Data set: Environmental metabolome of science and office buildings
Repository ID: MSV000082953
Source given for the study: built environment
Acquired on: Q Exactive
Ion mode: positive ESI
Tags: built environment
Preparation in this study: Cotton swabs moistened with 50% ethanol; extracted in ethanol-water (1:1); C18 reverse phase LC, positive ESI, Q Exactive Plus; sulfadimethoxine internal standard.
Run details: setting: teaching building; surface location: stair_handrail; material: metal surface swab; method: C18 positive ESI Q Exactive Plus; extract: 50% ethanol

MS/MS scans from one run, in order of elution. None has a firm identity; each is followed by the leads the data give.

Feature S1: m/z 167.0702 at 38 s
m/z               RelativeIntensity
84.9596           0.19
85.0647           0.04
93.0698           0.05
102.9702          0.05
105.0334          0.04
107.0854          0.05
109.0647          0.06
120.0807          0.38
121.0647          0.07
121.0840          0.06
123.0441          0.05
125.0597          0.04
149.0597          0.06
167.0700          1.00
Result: Precursor loses H2O to 149.0597, C2H2O to 125.0597, CH2O2 to 121.0647, C2H2O3 to 93.0698. Fragments with one fitting formula: 125.0597 C7H9O2+, 123.0441 C7H7O2+, 121.0647 C8H9O+, 109.0647 C7H9O+, 107.0854 C8H11+, 93.0698 C7H9+, 85.0647 C5H9O+. No formula scored well. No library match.

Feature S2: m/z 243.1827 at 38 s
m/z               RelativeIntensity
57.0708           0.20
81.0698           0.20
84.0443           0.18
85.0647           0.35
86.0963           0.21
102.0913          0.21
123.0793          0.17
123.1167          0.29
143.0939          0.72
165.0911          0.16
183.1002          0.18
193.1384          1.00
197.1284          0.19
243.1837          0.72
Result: Fragments with one fitting formula: 123.1167 C9H15+, 102.0913 C5H12NO+, 86.0963 C5H12N+, 84.0443 C4H6NO+, 81.0698 C6H9+. Possible markers: 86.0963 (leucine or isoleucine immonium), 84.0443 (glutamate or glutamine fragment). No formula scored well. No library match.

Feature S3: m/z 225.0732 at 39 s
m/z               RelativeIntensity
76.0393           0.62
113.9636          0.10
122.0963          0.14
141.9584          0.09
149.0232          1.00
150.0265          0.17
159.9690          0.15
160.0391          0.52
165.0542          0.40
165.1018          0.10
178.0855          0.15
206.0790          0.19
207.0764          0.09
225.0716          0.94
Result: Composition C9H14NaO5+; not identified further. Another ion of the same compound would help confirm this.

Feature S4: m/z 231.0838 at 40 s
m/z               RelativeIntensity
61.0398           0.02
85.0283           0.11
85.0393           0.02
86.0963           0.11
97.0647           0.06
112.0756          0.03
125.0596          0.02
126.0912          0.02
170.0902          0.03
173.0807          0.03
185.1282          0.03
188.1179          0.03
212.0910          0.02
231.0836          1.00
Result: Fragments with one fitting formula: 126.0912 C7H12NO+, 112.0756 C6H10NO+, 85.0393 C3H5N2O+. No formula scored well. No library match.

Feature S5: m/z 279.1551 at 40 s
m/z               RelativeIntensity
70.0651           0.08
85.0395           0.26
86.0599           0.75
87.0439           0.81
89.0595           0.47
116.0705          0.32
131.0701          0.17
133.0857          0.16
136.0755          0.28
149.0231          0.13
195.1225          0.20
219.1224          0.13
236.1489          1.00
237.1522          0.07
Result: Ion formula probably C11H23N2O6+. Likely class: Carboxylic acids and derivatives.
Assigned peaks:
- 70.0651 = C4H8N+
- 85.0395 = C3H5N2O+ (C8H18O5 lost)
- 86.0599 = C4H8NO+ (C7H15NO5 lost)
- 87.0439 = C4H7O2+ (C7H16N2O4 lost)
- 89.0595 = C4H9O2+ (C7H14N2O4 lost)
- 116.0705 = C5H10NO2+ (C6H13NO4 lost)
- 131.0701 = C6H11O3+ (C5H12N2O3 lost)
- 133.0857 = C6H13O3+ (C5H10N2O3 lost)
- 136.0755 = C8H10NO+ (C3H13NO5 lost)
- 149.0231 = C8H5O3+ (C3H18N2O3 lost)
- 195.1225 = C8H19O5+ (C3H4N2O lost)
- 219.1224 = C10H19O5+ (CH4N2O lost)
- 236.1489 = C10H22NO5+ (HNCO lost)

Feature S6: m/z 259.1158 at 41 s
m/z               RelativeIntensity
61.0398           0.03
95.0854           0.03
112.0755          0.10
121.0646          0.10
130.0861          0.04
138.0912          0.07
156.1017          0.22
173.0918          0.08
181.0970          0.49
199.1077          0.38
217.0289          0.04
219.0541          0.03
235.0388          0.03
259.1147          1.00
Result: Fragments with one fitting formula: 156.1017 C8H14NO2+, 138.0912 C8H12NO+, 130.0861 C6H12NO2+, 121.0646 C8H9O+, 112.0755 C6H10NO+, 95.0854 C7H11+. No formula scored well. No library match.

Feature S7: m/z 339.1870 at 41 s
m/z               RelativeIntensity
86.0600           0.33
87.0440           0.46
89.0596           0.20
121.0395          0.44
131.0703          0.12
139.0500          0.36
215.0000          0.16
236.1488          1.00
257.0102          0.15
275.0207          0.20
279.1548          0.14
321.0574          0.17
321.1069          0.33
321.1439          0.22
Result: Fragments with one fitting formula: 139.0500 C6H7N2O2+, 131.0703 C6H11O3+, 89.0596 C4H9O2+, 87.0440 C4H7O2+, 86.0600 C4H8NO+. Possible markers: 89.0596 (polyethylene glycol unit). No formula scored well. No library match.

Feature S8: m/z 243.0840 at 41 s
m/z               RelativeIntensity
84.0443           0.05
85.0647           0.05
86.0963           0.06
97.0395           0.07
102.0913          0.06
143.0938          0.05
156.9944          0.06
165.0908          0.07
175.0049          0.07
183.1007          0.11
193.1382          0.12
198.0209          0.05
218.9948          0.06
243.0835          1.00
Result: Fragments with one fitting formula: 97.0395 C4H5N2O+, 85.0647 C5H9O+, 84.0443 C4H6NO+. Possible markers: 84.0443 (glutamate or glutamine fragment). No formula scored well. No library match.

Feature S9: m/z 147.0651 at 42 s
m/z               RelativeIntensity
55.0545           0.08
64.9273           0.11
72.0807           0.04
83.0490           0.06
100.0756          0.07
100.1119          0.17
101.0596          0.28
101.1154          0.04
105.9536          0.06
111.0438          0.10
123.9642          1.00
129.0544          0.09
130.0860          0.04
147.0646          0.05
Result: Composition C6H11O4+; not identified further. Some main peaks are unassigned, so the spectrum may be mixed.

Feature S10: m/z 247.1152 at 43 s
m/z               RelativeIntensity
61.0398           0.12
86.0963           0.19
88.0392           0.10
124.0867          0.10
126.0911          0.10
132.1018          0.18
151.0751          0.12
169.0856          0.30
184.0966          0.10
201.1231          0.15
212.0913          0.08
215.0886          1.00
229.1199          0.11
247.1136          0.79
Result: Precursor loses CH4O to 215.0886. Fragments with one fitting formula: 126.0911 C7H12NO+, 124.0867 C6H10N3+, 88.0392 C3H6NO2+, 86.0963 C5H12N+. Possible markers: 86.0963 (leucine or isoleucine immonium). No formula scored well. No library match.

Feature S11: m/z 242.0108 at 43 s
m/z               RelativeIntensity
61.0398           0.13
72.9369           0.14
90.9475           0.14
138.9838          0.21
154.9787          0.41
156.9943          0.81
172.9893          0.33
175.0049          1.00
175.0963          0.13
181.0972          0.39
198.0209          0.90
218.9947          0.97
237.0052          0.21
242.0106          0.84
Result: Reads as iron adduct ion (FeC8H12NO4+).

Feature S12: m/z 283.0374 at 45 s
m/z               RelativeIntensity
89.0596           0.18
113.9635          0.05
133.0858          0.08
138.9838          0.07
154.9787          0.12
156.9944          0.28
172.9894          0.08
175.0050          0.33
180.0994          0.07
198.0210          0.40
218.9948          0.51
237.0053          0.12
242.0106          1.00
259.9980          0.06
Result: Reads as iron adduct ion (FeC10H15N2O4+).

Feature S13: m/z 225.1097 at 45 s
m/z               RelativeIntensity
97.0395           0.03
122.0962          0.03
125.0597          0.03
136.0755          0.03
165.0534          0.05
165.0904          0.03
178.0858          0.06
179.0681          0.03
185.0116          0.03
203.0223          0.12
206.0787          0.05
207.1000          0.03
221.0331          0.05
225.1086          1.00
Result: Precursor loses H2O to 207.1000, C2H6O to 179.0681. Fragments with one fitting formula: 122.0962 C8H12N+. No formula scored well. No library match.

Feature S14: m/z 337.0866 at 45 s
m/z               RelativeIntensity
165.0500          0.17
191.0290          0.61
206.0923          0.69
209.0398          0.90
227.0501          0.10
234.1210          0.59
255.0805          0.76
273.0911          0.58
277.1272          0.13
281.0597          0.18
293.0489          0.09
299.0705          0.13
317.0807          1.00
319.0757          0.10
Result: Precursor loses HF to 317.0807, C6H10O4 to 191.0290. No formula scored well. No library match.

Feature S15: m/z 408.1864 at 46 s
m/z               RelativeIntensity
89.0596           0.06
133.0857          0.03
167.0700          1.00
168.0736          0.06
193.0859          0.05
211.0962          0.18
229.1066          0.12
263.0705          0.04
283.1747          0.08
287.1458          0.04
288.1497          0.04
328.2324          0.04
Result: Tentatively COc1cc(CC(O)CO)cc(OC)c1OC1OC(CO)C(O)C(O)C1O or a related isomer (C17H26O10, [M+NH4]+).
Candidates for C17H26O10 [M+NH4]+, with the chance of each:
- COc1cc(CC(O)CO)cc(OC)c1OC1OC(CO)C(O)C(O)C1O: 51%
- Todatriol glucoside, COc1cc(CC(O)COC2OC(CO)C(O)C(O)C2O)cc(O)c1OC: 10%
- COc1cc(CC(O)COC2OC(CO)C(O)C(O)C2O)cc(OC)c1O: 6%
- other: 33%
Assigned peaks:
- 89.0596 = C4H9O2+
- 167.0700 = C9H11O3+
- 193.0859 = C11H13O3+
- 211.0962 = C11H15O4+ (C6H15NO6 lost)
- 229.1066 = C11H17O5+ (C6H13NO5 lost)
- 283.1747 = C12H27O7+ (C5H3NO3 lost)

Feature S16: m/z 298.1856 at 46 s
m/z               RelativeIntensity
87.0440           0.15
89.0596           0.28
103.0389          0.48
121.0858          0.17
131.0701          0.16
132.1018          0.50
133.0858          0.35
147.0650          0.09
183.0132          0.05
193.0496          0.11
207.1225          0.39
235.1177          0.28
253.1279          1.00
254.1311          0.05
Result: Ion formula probably C12H28NO7+.
Assigned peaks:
- 87.0440 = C4H7O2+
- 89.0596 = C4H9O2+
- 103.0389 = C4H7O3+ (C8H21NO4 lost)
- 121.0858 = C5H13O3+ (C7H15NO4 lost)
- 131.0701 = C6H11O3+ (C6H17NO4 lost)
- 133.0858 = C6H13O3+ (C6H15NO4 lost)
- 147.0650 = C6H11O4+ (C6H17NO3 lost)
- 207.1225 = C9H19O5+ (C3H9NO2 lost)
- 235.1177 = C10H19O6+ (C2H9NO lost)
- 253.1279 = C10H21O7+ (C2H7N lost)

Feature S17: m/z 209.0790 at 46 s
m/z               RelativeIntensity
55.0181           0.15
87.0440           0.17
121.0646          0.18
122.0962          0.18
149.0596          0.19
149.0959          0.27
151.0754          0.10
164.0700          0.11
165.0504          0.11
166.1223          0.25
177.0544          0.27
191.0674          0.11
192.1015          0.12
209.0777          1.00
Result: Precursor loses H2O to 191.0674. Fragments with one fitting formula: 151.0754 C9H11O2+, 149.0959 C10H13O+, 121.0646 C8H9O+, 87.0440 C4H7O2+, 55.0181 C3H3O+. No formula scored well. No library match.

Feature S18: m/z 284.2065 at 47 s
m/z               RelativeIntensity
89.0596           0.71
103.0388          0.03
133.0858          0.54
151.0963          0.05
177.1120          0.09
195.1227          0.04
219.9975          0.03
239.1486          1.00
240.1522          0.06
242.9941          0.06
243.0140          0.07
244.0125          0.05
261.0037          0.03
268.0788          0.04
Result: Tentatively 3,6,9,12,15-Pentaoxaheptadecan-1-ol, CCOCCOCCOCCOCCOCCO (C12H26O6, [M+NH4]+). Likely class: Organooxygen compounds.
Candidates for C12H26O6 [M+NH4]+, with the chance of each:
- 3,6,9,12,15-Pentaoxaheptadecan-1-ol, CCOCCOCCOCCOCCOCCO: 53%
- other: 47%
Assigned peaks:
- 89.0596 = C4H9O2+ (C8H21NO4 lost)
- 133.0858 = C6H13O3+ (C6H17NO3 lost)
- 151.0963 = C6H15O4+ (C6H15NO2 lost)
- 195.1227 = C8H19O5+ (C4H11NO lost)
- 239.1486 = C10H23O6+ (C2H7N lost)

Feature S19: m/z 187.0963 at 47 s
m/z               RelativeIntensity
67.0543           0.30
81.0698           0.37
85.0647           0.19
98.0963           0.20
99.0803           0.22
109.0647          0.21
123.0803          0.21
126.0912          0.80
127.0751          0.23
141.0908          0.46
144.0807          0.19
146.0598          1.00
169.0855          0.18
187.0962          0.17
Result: C9H15O4+; most likely C9H14O4 as [M+H]+. No structure assigned.
Assigned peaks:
- 67.0543 = C5H7+ (C4H8O4 lost)
- 81.0698 = C6H9+ (C3H6O4 lost)
- 85.0647 = C5H9O+ (C4H6O3 lost)
- 99.0803 = C6H11O+ (C3H4O3 lost)
- 109.0647 = C7H9O+ (C2H6O3 lost)
- 123.0803 = C8H11O+ (CH2O2 + H2O lost)
- 127.0751 = C7H11O2+ (C2H4O2 lost)
- 141.0908 = C8H13O2+ (CH2O2 lost)
- 169.0855 = C9H13O3+ (H2O lost)
- 187.0962 = C9H15O4+ (precursor)

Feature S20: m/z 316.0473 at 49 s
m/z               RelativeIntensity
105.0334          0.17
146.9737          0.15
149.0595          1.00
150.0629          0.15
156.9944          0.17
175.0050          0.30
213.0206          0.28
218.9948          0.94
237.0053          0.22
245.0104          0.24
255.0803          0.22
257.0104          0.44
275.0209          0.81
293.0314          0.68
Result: Reads as calcium adduct ion (CaC8H19NO7Cl+).

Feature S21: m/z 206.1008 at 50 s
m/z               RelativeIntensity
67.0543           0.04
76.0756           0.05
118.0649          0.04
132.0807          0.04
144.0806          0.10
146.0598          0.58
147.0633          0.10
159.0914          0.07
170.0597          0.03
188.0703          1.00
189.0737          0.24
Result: [M+H]+ of C11H12N2O2, probably Tryptophan, NC(Cc1c[nH]c2ccccc12)C(=O)O. Likely class: Indoles and derivatives. The selected precursor is its M+1 isotope peak.

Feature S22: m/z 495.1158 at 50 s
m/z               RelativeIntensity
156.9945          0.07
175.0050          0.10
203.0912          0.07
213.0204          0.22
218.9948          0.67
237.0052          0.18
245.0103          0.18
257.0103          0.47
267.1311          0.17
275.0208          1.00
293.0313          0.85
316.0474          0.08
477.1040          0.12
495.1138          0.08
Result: Reads as iron adduct ion (FeC18H31O12+).

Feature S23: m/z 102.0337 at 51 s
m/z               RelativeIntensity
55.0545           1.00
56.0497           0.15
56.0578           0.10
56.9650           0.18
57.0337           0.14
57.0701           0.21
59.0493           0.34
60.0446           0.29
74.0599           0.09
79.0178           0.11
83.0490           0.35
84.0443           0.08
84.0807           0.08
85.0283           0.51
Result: No formula scored well. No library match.

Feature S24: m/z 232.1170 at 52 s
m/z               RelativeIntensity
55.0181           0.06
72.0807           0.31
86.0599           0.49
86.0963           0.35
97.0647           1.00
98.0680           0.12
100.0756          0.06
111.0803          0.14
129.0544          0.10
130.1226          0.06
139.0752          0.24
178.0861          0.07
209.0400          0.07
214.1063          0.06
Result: C10H18NO5+; most likely C10H17NO5 as [M+H]+. No structure assigned.
Assigned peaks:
- 55.0181 = C3H3O+ (C7H15NO4 lost)
- 72.0807 = C4H10N+ (C6H8O5 lost)
- 86.0599 = C4H8NO+ (C6H10O4 lost)
- 86.0963 = C5H12N+ (C5H6O5 lost)
- 97.0647 = C6H9O+ (C4H9NO4 lost)
- 100.0756 = C5H10NO+ (C5H8O4 lost)
- 111.0803 = C7H11O+ (C3H7NO4 lost)
- 129.0544 = C6H9O3+ (C4H9NO2 lost)
- 130.1226 = C7H16NO+ (C3H2O4 lost)
- 139.0752 = C8H11O2+ (C2H7NO3 lost)
- 178.0861 = C10H12NO2+ (3 H2O lost)
- 214.1063 = C10H16NO4+ (H2O lost)

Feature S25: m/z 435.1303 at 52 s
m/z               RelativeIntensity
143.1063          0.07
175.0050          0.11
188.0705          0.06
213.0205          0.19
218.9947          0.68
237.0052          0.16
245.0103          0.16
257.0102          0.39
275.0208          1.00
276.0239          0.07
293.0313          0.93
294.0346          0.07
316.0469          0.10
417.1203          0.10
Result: Fragments with one fitting formula: 143.1063 C8H15O2+. Tentative formulas, best first: C17H24N4NaO6S+ 0.08. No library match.

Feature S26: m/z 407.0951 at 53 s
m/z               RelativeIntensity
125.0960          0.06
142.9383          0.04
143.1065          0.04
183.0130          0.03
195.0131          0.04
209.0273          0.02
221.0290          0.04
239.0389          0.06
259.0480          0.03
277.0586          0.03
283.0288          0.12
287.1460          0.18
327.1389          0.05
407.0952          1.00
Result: Precursor loses SO3 to 327.1389. Fragments with one fitting formula: 143.1065 C8H15O2+, 125.0960 C8H13O+. No formula scored well. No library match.

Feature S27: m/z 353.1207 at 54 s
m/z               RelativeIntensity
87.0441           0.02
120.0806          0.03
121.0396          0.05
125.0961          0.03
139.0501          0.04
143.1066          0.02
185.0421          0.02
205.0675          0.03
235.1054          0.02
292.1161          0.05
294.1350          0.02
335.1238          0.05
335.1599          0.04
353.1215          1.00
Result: Fragments with one fitting formula: 143.1066 C8H15O2+, 139.0501 C6H7N2O2+, 125.0961 C8H13O+, 120.0806 C8H10N+, 87.0441 C4H7O2+. Possible markers: 120.0806 (phenylalanine immonium). No formula scored well. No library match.

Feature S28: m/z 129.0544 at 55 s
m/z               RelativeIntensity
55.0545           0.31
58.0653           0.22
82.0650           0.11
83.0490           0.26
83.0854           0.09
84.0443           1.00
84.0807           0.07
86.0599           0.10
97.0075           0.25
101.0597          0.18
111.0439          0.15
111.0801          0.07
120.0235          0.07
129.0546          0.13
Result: C6H9O3+; most likely C6H8O3 as [M+H]+. No structure assigned.

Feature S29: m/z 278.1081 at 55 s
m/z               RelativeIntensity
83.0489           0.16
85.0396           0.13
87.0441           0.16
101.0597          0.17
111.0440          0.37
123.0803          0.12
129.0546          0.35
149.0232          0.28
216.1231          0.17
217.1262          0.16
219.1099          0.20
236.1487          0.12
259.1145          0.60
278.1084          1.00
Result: Fragments with one fitting formula: 85.0396 C3H5N2O+. No formula scored well. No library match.
